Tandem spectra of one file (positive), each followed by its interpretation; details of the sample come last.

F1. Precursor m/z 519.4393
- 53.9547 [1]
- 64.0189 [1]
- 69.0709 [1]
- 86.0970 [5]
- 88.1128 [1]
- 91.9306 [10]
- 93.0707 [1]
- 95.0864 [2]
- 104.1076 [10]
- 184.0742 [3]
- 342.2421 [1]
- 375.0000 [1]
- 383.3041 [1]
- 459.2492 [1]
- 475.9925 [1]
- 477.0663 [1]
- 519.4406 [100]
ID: Fragments with one fitting formula: 104.1076 C5H14NO+, 95.0864 C7H11+, 93.0707 C7H9+, 88.1128 C5H14N+, 86.0970 C5H12N+, 69.0709 C5H9+, 64.0189 C4H2N+. Elutes at 398 s.

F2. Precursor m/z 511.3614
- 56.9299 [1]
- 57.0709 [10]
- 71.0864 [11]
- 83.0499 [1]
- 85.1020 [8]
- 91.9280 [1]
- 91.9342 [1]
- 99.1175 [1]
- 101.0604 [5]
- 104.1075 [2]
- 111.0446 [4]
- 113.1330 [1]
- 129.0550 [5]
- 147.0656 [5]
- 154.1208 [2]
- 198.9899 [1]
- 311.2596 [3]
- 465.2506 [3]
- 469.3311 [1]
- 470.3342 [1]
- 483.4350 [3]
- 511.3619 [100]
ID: Fragments with one fitting formula: 113.1330 C8H17+, 104.1075 C5H14NO+, 99.1175 C7H15+, 85.1020 C6H13+, 71.0864 C5H11+, 57.0709 C4H9+. Elutes at 400 s.

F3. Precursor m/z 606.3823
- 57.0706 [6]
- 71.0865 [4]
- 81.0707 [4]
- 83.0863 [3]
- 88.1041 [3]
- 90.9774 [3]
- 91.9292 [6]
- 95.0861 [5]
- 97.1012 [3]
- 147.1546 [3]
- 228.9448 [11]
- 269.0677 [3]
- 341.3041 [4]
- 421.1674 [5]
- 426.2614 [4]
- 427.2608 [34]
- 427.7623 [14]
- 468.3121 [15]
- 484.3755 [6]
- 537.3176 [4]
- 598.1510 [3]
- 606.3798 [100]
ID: Fragments with one fitting formula: 97.1012 C7H13+, 95.0861 C7H11+, 83.0863 C6H11+, 81.0707 C6H9+, 71.0865 C5H11+, 57.0706 C4H9+. Elutes at 400 s.

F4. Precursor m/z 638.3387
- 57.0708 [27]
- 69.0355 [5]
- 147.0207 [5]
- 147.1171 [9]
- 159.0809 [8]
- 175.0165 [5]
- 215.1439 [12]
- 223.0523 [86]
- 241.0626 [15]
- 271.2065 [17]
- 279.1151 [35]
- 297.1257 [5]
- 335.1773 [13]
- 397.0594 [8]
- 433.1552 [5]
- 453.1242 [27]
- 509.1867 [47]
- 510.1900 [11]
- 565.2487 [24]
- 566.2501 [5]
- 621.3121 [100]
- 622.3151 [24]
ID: [M+NH4]+ of C33H50O7P2; best candidate, uncertain: CC(C)(C)c1ccc(OP2OCC3(CO2)COP(=O)(Oc2ccc(C(C)(C)C)cc2C(C)(C)C)OC3)c(C(C)(C)C)c1. Confidence 0.55. Elutes at 401 s.
Peak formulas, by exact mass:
621.3121 C33H51O7P2+ (loss of NH3)
565.2487 C29H43O7P2+ (loss of C4H11N)
509.1867 C25H35O7P2+ (loss of C8H19N)
453.1242 C21H27O7P2+ (loss of C12H27N)
433.1552 C19H31O7P2+
297.1257 C15H22O4P+
271.2065 C19H27O+
241.0626 C11H14O4P+
215.1439 C15H19O+
175.0165 C6H8O4P+
159.0809 C11H11O+
147.1171 C11H15+
147.0207 C5H8O3P+
57.0708 C4H9+
Possible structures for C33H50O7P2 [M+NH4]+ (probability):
CC(C)(C)c1ccc(OP2OCC3(CO2)COP(=O)(Oc2ccc(C(C)(C)C)cc2C(C)(C)C)OC3)c(C(C)(C)C)c1 (55%)
none of these (45%)

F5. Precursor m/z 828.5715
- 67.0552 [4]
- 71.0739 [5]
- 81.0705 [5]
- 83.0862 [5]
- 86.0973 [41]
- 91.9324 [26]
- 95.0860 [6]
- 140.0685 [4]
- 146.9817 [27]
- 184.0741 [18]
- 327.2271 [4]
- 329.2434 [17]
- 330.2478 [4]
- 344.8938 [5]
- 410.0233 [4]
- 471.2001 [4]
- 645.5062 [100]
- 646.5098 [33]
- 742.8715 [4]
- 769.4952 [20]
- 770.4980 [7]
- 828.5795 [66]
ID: Tentatively the lipid PC 35:1;O2 (C43H84NO10P, [M+Na]+). Confidence 0.57. Elutes at 403 s.
Peak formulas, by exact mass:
828.5795 C43H84NNaO10P+ precursor
146.9817 C2H5NaO4P+
140.0685 C5H11NNaO2+
95.0860 C7H11+
86.0973 C5H12N+
83.0862 C6H11+
81.0705 C6H9+

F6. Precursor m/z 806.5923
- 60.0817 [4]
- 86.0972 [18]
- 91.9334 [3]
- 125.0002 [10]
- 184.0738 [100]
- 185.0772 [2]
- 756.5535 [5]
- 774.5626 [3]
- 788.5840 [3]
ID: Tentatively the lipid PC 35:1;O2 (C43H84NO10P, [M+H]+). Confidence 0.57. Elutes at 403 s.
Peak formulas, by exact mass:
756.5535 C42H79NO8P+ (loss of CH6O2)
184.0738 C5H15NO4P+
125.0002 C2H6O4P+
86.0972 C5H12N+

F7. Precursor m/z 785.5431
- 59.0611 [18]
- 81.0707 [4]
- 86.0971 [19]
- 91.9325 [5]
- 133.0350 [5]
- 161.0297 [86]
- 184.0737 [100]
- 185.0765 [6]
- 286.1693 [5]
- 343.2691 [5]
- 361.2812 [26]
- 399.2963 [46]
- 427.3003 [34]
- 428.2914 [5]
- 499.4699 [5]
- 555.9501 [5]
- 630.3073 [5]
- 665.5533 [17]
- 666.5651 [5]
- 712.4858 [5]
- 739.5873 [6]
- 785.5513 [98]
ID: Ion formula probably C42H78N2O9P+. This scan alone may not settle the call. Confidence 0.66. Elutes at 403 s.
Peak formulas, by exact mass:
785.5513 C42H78N2O9P+ precursor
666.5651 C40H77NO4P+ (loss of C2HNO5)
184.0737 C5H15NO4P+
86.0971 C5H12N+
81.0707 C6H9+
59.0611 C2H7N2+

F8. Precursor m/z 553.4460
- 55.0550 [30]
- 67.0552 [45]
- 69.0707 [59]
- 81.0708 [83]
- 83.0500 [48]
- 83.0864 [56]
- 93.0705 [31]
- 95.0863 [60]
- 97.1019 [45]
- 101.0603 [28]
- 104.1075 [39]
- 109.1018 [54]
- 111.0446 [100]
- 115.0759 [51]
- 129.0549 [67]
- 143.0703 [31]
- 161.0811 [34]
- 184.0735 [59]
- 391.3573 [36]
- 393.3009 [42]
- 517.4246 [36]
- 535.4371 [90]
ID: Mass differences fit H2O to 535.4371, 2 H2O to 517.4246. Fragments with one fitting formula: 109.1018 C8H13+, 104.1075 C5H14NO+, 97.1019 C7H13+, 95.0863 C7H11+, 93.0705 C7H9+, 83.0864 C6H11+, 81.0708 C6H9+, 69.0707 C5H9+, 67.0552 C5H7+, 55.0550 C4H7+. Elutes at 404 s.

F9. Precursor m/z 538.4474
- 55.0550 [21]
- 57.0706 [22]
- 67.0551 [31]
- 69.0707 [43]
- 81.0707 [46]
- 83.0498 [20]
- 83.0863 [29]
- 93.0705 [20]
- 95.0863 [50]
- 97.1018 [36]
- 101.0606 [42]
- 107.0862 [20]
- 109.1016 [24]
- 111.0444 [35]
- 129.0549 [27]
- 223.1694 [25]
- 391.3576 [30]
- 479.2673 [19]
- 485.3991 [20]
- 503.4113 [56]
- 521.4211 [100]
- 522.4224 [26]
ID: Ion formula probably C32H60NO5+. This scan alone may not settle the call. Confidence 0.74. Elutes at 405 s.
Peak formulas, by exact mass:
521.4211 C32H57O5+ (loss of NH3)
503.4113 C32H55O4+ (loss of H2O + NH3)
485.3991 C32H53O3+ (loss of 2 H2O + NH3)
391.3576 C26H47O2+ (loss of C6H13NO3)
223.1694 C14H23O2+
129.0549 C6H9O3+
111.0444 C6H7O2+
109.1016 C8H13+
107.0862 C8H11+
101.0606 C5H9O2+
97.1018 C7H13+
95.0863 C7H11+
93.0705 C7H9+
83.0863 C6H11+
83.0498 C5H7O+
81.0707 C6H9+
69.0707 C5H9+
67.0551 C5H7+
57.0706 C4H9+
55.0550 C4H7+

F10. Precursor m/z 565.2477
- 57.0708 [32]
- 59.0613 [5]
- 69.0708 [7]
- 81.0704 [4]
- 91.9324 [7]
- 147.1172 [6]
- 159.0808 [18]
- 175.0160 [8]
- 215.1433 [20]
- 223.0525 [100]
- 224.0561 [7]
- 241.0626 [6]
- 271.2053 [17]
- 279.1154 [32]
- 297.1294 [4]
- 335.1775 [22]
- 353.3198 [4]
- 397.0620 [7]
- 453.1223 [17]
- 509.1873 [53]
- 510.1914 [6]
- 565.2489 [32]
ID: Ion formula probably C29H43O7P2+. Confidence 0.57. Elutes at 406 s.
Peak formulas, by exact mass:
565.2489 C29H43O7P2+ precursor
509.1873 C25H35O7P2+ (loss of C4H8)
453.1223 C21H27O7P2+ (loss of C8H16)
397.0620 C17H19O7P2+ (loss of C12H24)
297.1294 C22H17O+
271.2053 C19H27O+
241.0626 C11H14O4P+
215.1433 C15H19O+
175.0160 C6H8O4P+
159.0808 C11H11O+
147.1172 C11H15+
69.0708 C5H9+
57.0708 C4H9+

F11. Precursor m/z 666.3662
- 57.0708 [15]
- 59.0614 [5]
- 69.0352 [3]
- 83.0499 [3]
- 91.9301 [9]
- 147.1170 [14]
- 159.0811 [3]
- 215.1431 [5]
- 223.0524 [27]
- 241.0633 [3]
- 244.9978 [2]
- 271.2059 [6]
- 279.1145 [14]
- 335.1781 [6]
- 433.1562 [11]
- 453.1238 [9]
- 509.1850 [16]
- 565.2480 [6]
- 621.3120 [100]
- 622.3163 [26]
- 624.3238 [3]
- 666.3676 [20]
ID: Mass differences fit C2H7N to 621.3120. Fragments with one fitting formula: 57.0708 C4H9+. Elutes at 407 s.

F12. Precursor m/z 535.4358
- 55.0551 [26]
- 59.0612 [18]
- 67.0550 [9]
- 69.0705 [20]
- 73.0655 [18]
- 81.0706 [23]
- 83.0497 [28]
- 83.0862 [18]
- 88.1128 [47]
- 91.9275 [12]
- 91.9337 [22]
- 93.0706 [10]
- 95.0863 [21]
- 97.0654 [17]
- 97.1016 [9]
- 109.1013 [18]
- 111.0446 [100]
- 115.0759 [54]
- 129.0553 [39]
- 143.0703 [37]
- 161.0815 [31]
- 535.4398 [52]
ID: Fragments with one fitting formula: 109.1013 C8H13+, 97.1016 C7H13+, 95.0863 C7H11+, 93.0706 C7H9+, 88.1128 C5H14N+, 83.0862 C6H11+, 81.0706 C6H9+, 69.0705 C5H9+, 67.0550 C5H7+, 59.0612 C2H7N2+, 55.0551 C4H7+. Elutes at 407 s.

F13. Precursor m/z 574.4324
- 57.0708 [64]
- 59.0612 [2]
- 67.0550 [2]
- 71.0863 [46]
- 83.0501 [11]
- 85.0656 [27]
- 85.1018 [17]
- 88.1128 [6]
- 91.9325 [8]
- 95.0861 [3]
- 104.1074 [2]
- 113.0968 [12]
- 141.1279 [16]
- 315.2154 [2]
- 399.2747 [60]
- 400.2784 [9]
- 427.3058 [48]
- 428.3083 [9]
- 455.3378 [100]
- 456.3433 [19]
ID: Ion formula probably C31H60NO8+. The call may need more than this one scan. Confidence 0.59. Elutes at 407 s.
Peak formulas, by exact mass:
455.3378 C26H47O6+ (loss of C5H13NO2)
427.3058 C24H43O6+ (loss of C7H17NO2)
399.2747 C22H39O6+ (loss of C9H21NO2)
141.1279 C9H17O+
113.0968 C7H13O+
85.1018 C6H13+
85.0656 C5H9O+
83.0501 C5H7O+
71.0863 C5H11+
57.0708 C4H9+

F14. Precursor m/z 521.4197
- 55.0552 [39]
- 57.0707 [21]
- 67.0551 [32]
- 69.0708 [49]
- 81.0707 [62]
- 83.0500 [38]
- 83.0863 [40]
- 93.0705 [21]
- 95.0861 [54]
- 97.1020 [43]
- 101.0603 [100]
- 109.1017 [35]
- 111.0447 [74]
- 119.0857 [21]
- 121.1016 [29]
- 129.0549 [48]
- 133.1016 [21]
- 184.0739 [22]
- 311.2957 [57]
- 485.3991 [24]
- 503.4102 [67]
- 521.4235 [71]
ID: Mass differences fit H2O to 503.4102, 2 H2O to 485.3991. Fragments with one fitting formula: 133.1016 C10H13+, 121.1016 C9H13+, 119.0857 C9H11+, 109.1017 C8H13+, 97.1020 C7H13+, 95.0861 C7H11+, 93.0705 C7H9+, 83.0863 C6H11+, 81.0707 C6H9+, 69.0708 C5H9+, 67.0551 C5H7+, 57.0707 C4H9+, 55.0552 C4H7+. Elutes at 408 s.

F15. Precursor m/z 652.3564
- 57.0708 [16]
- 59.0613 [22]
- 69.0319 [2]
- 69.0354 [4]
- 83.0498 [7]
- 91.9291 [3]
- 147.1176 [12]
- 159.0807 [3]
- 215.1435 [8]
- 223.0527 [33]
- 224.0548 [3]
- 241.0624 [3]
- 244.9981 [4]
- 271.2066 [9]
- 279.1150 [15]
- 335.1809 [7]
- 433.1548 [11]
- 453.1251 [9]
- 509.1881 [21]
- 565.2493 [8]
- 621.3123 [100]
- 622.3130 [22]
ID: Fragments with one fitting formula: 147.1176 C11H15+, 59.0613 C2H7N2+, 57.0708 C4H9+. Elutes at 408 s.

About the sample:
MS platform: Q-Exactive
Preparation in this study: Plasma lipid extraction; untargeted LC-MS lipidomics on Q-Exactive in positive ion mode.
Run type: pooled QC
Project: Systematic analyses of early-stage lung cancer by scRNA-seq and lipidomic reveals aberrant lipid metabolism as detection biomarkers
